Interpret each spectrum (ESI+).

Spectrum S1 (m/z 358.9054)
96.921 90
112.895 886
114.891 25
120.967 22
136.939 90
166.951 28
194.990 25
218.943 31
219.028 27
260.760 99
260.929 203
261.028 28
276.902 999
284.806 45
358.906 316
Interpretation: Reads as inorganic or metal-containing ion. Retention time: 0.4 min.

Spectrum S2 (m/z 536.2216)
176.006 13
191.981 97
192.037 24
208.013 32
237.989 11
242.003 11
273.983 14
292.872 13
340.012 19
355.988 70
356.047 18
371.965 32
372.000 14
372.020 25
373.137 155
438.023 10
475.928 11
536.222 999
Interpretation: Best ion formula, uncertain: C24H31N7NaO6+. Another ion of the same compound would help confirm this. Retention time: 0.4 min.

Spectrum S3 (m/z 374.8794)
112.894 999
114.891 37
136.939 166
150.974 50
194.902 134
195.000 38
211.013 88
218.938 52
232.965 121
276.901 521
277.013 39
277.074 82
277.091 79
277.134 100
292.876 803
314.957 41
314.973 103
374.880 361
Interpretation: Reads as inorganic or metal-containing ion. Retention time: 0.4 min.

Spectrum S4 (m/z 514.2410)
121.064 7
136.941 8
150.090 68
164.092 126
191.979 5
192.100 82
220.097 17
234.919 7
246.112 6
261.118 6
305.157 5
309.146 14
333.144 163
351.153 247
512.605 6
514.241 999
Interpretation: Likely N-Acetylpuromycin, COc1ccc(CC(NC(C)=O)C(=O)NC2C(CO)OC(n3cnc4c(N(C)C)ncnc43)C2O)cc1 (C24H31N7O6, [M+H]+). Class: Purine nucleosides. Retention time: 0.4 min.
Peak assignments: 150.090 C7H10N4+•; 220.097 C12H14NO3+; 514.241 C24H32N7O6+ (precursor)
Chance of each structure for C24H31N7O6 [M+H]+: N-Acetylpuromycin, COc1ccc(CC(NC(C)=O)C(=O)NC2C(CO)OC(n3cnc4c(N(C)C)ncnc43)C2O)cc1 (77%); other (23%)

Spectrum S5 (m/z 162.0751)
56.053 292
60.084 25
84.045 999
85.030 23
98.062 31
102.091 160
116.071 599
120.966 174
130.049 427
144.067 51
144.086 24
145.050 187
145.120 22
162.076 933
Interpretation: Likely Glutamic acid gamma methyl ester, COC(=O)CCC(N)C(=O)O (C6H11NO4, [M+H]+). Class: Carboxylic acids and derivatives. Retention time: 0.5 min.
Peak assignments: 84.045 C4H6NO+; 116.071 C5H10NO2+; 130.049 C5H8NO3+; 162.076 C6H12NO4+ (precursor)
Chance of each structure for C6H11NO4 [M+H]+: Glutamic acid gamma methyl ester, COC(=O)CCC(N)C(=O)O (85%); other (15%)

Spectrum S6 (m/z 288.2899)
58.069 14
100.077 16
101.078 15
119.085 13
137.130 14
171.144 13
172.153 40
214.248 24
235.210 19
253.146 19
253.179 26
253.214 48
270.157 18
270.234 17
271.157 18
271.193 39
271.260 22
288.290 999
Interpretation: Best ion formula, uncertain: C17H38NO2+. Retention time: 0.5 min.

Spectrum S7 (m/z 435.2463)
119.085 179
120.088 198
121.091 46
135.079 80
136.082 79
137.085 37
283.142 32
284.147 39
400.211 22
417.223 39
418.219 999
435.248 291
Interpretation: Precursor loses NH3 to 418.219. Low-mass fragments fit 119.085 C9H11+. Formula: undetermined. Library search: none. Retention time: 0.6 min.

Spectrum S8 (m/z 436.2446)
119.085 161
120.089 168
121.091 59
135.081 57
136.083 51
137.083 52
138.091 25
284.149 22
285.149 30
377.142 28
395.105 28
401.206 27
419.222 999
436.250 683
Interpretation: Low-mass fragments fit 135.081 C9H11O+, 119.085 C9H11+. Formula: undetermined. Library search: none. Retention time: 0.7 min.

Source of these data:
Method: positive mode QTOF lipidomics
Run type: pooled QC
Project: Metabolomics Workbench ST000678 - GNPS - Functional genomics study on Non Alcoholic fatty liver disease (NAFLD)
Repository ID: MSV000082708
